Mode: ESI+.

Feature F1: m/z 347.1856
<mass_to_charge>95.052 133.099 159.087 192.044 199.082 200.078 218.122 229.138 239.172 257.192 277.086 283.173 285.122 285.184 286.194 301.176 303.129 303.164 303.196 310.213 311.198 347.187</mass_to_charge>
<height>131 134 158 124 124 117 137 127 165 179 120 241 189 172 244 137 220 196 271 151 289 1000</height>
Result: Tentative composition C20H27O5+. Some main peaks are unassigned, so the spectrum may be mixed. It comes off at 3.6 min.

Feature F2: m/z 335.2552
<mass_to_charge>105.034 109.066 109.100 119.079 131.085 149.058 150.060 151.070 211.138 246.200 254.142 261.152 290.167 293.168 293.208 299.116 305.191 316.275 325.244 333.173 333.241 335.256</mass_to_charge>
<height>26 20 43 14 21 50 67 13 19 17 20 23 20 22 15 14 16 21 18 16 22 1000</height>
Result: Ion formula C19H36NaO3+; adduct and structure open. Another ion of the same compound would help confirm this. It comes off at 6.1 min.

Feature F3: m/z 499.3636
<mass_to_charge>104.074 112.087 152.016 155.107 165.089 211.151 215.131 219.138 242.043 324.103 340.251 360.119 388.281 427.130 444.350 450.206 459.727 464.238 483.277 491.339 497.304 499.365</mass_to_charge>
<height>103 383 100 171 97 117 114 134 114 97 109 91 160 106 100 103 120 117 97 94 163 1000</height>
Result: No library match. No formula scored well. Low-mass fragments fit 155.107 C9H15O2+, 112.087 C5H10N3+. It comes off at 4.5 min.

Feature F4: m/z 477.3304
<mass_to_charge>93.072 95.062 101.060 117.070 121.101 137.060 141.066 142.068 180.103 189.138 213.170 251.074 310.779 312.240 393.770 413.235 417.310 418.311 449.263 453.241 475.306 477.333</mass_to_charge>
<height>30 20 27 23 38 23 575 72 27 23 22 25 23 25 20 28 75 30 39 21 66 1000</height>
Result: Tentative composition C27H45N2O5+. A better scan would help confirm this. It comes off at 4.9 min.
Peaks: m/z 477.333 C27H45N2O5+ (precursor) | m/z 417.310 C25H41N2O3+ (loss of C2H4O2) | m/z 180.103 C10H14NO2+ | m/z 141.066 C6H9N2O2+ | m/z 137.060 C8H9O2+ | m/z 121.101 C9H13+ | m/z 101.060 C5H9O2+

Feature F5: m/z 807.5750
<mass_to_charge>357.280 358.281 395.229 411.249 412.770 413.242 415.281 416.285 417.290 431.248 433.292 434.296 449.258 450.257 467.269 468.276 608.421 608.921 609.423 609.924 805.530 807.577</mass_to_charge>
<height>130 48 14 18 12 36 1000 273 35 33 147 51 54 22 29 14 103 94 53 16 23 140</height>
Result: Ion formula C48H80NaO8+; adduct and structure open. A better scan would help confirm this. It comes off at 5.3 min.
Peaks: m/z 807.577 C48H80NaO8+ (precursor) | m/z 433.292 C24H42NaO5+ | m/z 415.281 C24H40NaO4+ | m/z 357.280 C24H37O2+

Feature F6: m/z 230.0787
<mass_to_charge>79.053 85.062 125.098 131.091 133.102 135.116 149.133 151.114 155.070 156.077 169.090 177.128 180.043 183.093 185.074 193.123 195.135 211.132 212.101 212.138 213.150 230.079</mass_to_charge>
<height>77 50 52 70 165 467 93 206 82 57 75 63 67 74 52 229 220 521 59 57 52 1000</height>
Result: Ion formula C11H13NNaO3+; adduct and structure open. Another ion of the same compound would help confirm this. Some main peaks are unassigned, so the spectrum may be mixed. It comes off at 2.5 min.

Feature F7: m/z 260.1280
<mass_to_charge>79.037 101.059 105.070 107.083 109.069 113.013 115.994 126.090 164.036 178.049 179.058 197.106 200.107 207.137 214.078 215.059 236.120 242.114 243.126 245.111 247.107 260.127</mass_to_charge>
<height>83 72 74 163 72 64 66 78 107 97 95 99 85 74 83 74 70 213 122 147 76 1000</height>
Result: Tentative composition C15H18NO3+. It comes off at 3.4 min.

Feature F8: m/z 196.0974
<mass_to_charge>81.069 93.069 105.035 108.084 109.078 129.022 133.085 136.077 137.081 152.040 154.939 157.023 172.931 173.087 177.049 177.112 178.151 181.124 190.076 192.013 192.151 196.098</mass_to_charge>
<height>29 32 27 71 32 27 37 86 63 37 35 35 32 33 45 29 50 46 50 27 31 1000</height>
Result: Tentative composition C10H14NO3+. A better scan would help confirm this. It comes off at 2.9 min.

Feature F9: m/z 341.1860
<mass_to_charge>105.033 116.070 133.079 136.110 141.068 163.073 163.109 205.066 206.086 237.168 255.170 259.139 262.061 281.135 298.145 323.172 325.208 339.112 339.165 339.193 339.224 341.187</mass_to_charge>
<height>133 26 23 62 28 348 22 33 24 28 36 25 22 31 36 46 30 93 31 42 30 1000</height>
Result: Tentative composition C20H25N2O3+. It comes off at 2.5 min.

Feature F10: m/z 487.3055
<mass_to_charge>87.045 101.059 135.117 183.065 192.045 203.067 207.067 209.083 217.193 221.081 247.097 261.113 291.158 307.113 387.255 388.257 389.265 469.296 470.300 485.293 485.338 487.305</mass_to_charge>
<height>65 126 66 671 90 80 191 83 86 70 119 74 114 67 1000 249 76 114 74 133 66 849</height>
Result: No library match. No formula scored well. Losses from the precursor: H2O to 469.296. Low-mass fragments fit 135.117 C10H15+. It comes off at 6.2 min.

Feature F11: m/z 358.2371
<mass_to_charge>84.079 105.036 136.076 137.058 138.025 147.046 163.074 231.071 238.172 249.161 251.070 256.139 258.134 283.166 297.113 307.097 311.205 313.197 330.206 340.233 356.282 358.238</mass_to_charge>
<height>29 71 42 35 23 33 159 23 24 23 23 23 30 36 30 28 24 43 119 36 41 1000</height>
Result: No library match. No formula scored well. Losses from the precursor: C2H4 to 330.206. Low-mass fragments fit 136.076 C8H10NO+. Possible markers: 136.076 (tyrosine immonium). It comes off at 2.8 min.

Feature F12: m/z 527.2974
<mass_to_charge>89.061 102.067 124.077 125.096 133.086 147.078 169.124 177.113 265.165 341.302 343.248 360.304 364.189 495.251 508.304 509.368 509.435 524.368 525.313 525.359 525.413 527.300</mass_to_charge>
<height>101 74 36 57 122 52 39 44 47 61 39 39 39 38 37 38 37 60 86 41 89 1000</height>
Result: Tentative composition C29H44NaO7+. It comes off at 6.2 min.

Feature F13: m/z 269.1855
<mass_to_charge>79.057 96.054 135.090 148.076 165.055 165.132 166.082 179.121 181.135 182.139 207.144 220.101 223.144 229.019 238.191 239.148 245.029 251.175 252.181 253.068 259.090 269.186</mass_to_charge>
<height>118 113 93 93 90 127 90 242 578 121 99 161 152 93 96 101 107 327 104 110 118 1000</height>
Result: Tentative composition C14H25N2O3+. A better scan would help confirm this. It comes off at 2.5 min.

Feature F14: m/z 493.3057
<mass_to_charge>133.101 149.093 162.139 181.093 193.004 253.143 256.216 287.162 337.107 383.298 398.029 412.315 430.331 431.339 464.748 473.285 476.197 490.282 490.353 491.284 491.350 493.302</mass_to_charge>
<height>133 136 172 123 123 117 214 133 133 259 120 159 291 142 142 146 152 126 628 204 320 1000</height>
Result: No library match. No formula scored well. Low-mass fragments fit 133.101 C10H13+. It comes off at 4.2 min.

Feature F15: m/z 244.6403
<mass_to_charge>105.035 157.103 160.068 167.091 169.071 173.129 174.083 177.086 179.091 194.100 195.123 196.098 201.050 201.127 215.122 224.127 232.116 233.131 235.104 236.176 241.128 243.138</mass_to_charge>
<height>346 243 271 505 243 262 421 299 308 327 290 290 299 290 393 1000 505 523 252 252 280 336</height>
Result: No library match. No formula scored well. It comes off at 5.0 min.

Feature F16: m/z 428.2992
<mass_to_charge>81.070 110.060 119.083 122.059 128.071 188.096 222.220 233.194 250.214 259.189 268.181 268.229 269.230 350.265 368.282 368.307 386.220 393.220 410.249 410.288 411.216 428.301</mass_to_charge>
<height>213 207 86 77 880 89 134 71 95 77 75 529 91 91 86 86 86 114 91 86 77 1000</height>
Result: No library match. No formula scored well. Low-mass fragments fit 128.071 C6H10NO2+, 81.070 C6H9+. It comes off at 4.9 min.

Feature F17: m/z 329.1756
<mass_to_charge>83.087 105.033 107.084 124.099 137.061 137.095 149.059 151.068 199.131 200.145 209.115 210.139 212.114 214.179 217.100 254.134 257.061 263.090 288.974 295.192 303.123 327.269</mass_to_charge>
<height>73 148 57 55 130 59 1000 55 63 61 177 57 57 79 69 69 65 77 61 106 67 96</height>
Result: Ion formula C20H25O4+; adduct and structure open. A better scan would help confirm this. It comes off at 3.7 min.
Peaks: m/z 217.100 C17H13+ | m/z 149.059 C9H9O2+ | m/z 105.033 C7H5O+

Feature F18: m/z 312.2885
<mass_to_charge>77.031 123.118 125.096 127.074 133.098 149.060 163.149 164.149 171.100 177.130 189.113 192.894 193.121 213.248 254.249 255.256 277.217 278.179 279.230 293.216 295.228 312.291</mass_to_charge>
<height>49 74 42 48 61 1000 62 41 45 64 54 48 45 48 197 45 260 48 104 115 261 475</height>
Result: Ion formula C19H38NO2+; adduct and structure open. A better scan would help confirm this. It comes off at 5.2 min.

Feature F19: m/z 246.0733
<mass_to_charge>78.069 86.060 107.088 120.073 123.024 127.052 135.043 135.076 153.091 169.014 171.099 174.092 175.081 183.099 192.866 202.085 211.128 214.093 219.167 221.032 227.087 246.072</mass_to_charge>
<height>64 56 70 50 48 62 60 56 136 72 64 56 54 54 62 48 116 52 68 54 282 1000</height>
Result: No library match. No formula scored well. Low-mass fragments fit 153.091 C9H13O2+, 86.060 C4H8NO+. It comes off at 2.1 min.

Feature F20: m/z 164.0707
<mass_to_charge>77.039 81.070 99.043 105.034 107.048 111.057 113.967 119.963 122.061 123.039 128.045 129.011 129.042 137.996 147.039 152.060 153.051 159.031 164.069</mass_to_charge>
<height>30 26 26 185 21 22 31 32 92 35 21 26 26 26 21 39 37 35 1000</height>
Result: Tentative composition C9H10NO2+. Possibly formed in the source. It comes off at 2.1 min.

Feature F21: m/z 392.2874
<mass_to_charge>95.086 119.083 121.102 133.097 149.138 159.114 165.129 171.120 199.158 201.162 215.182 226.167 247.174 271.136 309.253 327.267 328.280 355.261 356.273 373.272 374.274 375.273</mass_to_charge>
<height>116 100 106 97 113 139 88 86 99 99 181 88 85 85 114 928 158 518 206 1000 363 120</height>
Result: Ion formula C24H39O4+; adduct and structure open. The selected precursor is its M+1 isotope peak. It comes off at 4.7 min.

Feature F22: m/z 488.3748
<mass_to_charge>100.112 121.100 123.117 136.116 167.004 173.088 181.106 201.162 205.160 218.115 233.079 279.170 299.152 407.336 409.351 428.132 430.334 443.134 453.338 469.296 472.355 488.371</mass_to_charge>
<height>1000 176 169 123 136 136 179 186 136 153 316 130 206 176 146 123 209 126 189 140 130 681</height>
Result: Tentative composition C30H50NO4+. This spectrum alone may not be enough to confirm it. It comes off at 4.4 min.

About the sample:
Source: Homo sapiens
MS platform: maXis
Preparation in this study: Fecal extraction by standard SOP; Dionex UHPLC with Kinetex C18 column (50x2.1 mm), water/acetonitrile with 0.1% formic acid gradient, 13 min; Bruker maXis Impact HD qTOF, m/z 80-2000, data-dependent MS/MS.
Material: feces
Project: Danone fermentation study
Keywords: fecal, fermentation, fermented foods
MassIVE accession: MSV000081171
